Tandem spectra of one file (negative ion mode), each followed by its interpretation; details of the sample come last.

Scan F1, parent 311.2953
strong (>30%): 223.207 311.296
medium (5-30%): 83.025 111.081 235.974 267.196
Ion C20H39O2-, likely [M-H]- of C20H40O2; structure open. The spectrum may be mixed. Observed at 1427 s. Collision energy 30.

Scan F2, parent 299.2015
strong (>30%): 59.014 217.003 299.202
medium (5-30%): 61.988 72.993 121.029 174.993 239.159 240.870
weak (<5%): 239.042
Not annotated. The spectrum may be mixed. Observed at 1431 s. Collision energy 30.

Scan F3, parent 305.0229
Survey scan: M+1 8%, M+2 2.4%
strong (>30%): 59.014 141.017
Reads as salt cluster ion (C8H12O8Na3-). Observed at 1427 s. Collision energy 30.

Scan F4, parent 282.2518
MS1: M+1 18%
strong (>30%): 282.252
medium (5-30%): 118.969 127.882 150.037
Tentative composition C18H33O2-. What was isolated is the M+1 isotope of that ion. Observed at 1430 s. Collision energy 30.

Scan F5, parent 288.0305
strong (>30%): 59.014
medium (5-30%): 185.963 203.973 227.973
Tentative formulas, best first: C7H15NO7PS- (score 0.19, explains 95%). The spectrum may be mixed. Observed at 1429 s. Collision energy 30.

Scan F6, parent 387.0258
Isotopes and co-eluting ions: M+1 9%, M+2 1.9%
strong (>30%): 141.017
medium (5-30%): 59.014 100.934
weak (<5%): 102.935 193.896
Reads as salt cluster ion (C10H15O10Na4-). Observed at 1426 s. Collision energy 30.

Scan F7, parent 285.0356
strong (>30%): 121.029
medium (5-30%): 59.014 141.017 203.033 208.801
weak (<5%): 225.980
Tentative formulas, best first: C10H9N2O8- (score 0.18, explains 55%). The spectrum may be mixed. Observed at 1433 s. Collision energy 30.

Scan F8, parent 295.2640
strong (>30%): 295.265 [precursor]
medium (5-30%): 59.014 [C2H3O2-] 235.974
Tentative composition C19H35O2-. This scan alone may not settle the call. The spectrum may be mixed. Observed at 1432 s. Collision energy 30.

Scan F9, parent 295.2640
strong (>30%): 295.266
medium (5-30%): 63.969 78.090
Tentative composition C19H35O2-. This scan alone may not settle the call. The spectrum may be mixed. Observed at 1427 s. Collision energy 30.

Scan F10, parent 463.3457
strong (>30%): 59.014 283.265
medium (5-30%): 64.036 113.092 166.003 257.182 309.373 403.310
Tentative formulas, best first: C25H51O5S- (score 0.26, explains 44%). The spectrum may be mixed. Observed at 1433 s. Collision energy 30.

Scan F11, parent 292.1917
strong (>30%): 59.014 [C2H3O2-] 61.988 193.160 [C13H21O- (C4H5NO2 lost)] 248.202 [C16H26NO- (CO2 lost)]
medium (5-30%): 125.086
Tentative composition C17H26NO3-. This ion alone may not settle the call. The spectrum may be mixed. Observed at 1430 s. Collision energy 30.

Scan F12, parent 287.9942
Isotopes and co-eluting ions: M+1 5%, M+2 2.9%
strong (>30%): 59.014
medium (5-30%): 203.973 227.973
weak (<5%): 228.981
Losses from the precursor: C2H4O2 to 227.973. Tentative formulas, best first: C8H8N3O5P2- (score 0.65, explains 100%). Top candidate: [M-H]- of C8H9N3O5P2. If C8H8N3O5P2-: fragments: 227.973 C6H4N3O3P2-, 203.973 C4H4N3O3P2-, 59.014 C2H3O2-. Observed at 1432 s. Collision energy 30.

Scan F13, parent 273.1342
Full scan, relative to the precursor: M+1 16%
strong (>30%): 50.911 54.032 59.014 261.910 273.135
Ion formula C13H21O6-; adduct and structure open. This scan alone may not settle the call. Observed at 1426 s. Collision energy 30.

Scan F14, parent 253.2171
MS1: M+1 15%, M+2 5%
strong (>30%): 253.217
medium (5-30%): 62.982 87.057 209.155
Tentative composition C16H29O2-. Observed at 1427 s. Collision energy 30.

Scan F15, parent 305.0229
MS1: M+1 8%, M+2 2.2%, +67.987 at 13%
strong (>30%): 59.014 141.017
Reads as salt cluster ion (C8H12O8Na3-). Observed at 1433 s. Collision energy 30.

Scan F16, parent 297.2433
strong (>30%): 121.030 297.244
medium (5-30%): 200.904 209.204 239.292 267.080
Tentative composition C18H33O3-. The spectrum may be mixed. Observed at 1427 s. Collision energy 30.

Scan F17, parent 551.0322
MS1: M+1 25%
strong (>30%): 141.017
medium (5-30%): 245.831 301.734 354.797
Reads as salt cluster ion (C14H21O14Na6-). This scan alone may not settle the call. Observed at 1430 s. Collision energy 30.

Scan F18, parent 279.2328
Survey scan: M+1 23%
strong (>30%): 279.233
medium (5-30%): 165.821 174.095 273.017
Ion formula C18H31O2-; adduct and structure open. This scan alone may not settle the call. Observed at 1427 s. Collision energy 30.

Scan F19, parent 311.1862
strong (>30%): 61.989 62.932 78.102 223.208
Tentative composition C17H27O5-. This scan alone may not settle the call. The spectrum may be mixed. Observed at 1432 s. Collision energy 30.

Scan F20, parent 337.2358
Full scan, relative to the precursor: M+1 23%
strong (>30%): 255.233 [C16H31O2- (C2H3NaO2 lost)]
medium (5-30%): 59.014 [C2H3O2-] 134.148 147.998 182.954
Tentative composition C18H34NaO4-. This ion alone may not settle the call. Observed at 1430 s. Collision energy 30.

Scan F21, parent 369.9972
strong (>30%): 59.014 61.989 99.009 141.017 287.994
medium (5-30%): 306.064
Reads as magnesium adduct ion (MgC16H9NO6Cl-). The spectrum may be mixed. Observed at 1425 s. Collision energy 30.

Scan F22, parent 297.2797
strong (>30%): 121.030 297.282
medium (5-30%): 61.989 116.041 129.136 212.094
Ion formula C19H37O2-; adduct and structure open. This scan alone may not settle the call. The spectrum may be mixed. Observed at 1428 s. Collision energy 30.

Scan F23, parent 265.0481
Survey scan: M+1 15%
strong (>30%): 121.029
Tentative formulas, best first: C9H14O7P- (score 0.79, explains 60%). Top candidate: [M-H]- of C9H15O7P. Observed at 1433 s. Collision energy 30.

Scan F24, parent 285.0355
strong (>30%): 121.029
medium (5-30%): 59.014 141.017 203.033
Tentative formulas, best first: C10H9N2O8- (score 0.33, explains 56%). The spectrum may be mixed. Observed at 1428 s. Collision energy 30.

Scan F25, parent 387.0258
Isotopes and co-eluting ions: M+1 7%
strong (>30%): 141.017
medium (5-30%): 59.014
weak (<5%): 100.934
Reads as salt cluster ion (C10H15O10Na4-). Observed at 1432 s. Collision energy 30.

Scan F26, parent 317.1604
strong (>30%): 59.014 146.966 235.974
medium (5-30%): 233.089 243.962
Tentative composition C15H25O7-. This scan alone may not settle the call. Some main peaks are unassigned, so the spectrum may be mixed. The spectrum may be mixed. Observed at 1431 s. Collision energy 30.

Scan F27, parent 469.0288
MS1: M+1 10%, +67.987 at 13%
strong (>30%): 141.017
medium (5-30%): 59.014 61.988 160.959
Reads as salt cluster ion (C12H18O12Na5-). Observed at 1430 s. Collision energy 30.

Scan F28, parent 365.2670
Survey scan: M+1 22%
strong (>30%): 283.264 [C18H35O2- (C2H3NaO2 lost)]
medium (5-30%): 59.014 [C2H3O2-] 118.969 119.947 365.267 [precursor]
Tentative composition C20H38NaO4-. This ion alone may not settle the call. Observed at 1430 s. Collision energy 30.

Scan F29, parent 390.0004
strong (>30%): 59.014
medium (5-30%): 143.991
Reads as salt cluster ion (C8H12NO11Na4-). The spectrum may be mixed. Observed at 1425 s. Collision energy 30.

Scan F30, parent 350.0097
strong (>30%): 59.014 [C2H3O2-] 121.029 [C7H5O2-]
medium (5-30%): 61.070 89.109
Ion formula C13H10N3O5P2-; adduct and structure open. This scan alone may not settle the call. Observed at 1428 s. Collision energy 30.

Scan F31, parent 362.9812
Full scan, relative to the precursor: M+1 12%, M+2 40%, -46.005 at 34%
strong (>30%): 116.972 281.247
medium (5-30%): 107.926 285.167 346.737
Reads as salt cluster ion (C8H12O8ClNa4-). This scan alone may not settle the call. Observed at 1430 s. Collision energy 30.

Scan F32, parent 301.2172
strong (>30%): 121.029 [C7H5O2-]
medium (5-30%): 59.014 [C2H3O2-] 60.987 301.216 [precursor]
Ion C20H29O2-, likely [M-H]- of C20H30O2; structure open. The spectrum may be mixed. Observed at 1429 s. Collision energy 30.

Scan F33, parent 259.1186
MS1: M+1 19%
strong (>30%): 97.134 121.030 [C7H5O2-] 259.120 [precursor]
Ion formula C12H19O6-; adduct and structure open. This scan alone may not settle the call. Observed at 1434 s. Collision energy 30.

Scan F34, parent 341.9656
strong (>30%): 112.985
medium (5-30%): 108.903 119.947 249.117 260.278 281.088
Likely inorganic or metal-containing ion. The spectrum may be mixed. Observed at 1433 s. Collision energy 30.

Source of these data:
Organism or sample type: Caenorhabditis elegans
Mass spectrometer: Thermo Orbitrap ID-X Tribrid
Study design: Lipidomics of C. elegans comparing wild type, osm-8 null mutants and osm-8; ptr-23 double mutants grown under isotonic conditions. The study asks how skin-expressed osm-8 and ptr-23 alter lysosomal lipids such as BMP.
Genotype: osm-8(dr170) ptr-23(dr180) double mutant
Time: day 1 adult
Method: negative mode lipidomics, C18
Material: whole worms (day 1 adults)
Medium: NGM plates with OP50, 51 mM NaCl
Title: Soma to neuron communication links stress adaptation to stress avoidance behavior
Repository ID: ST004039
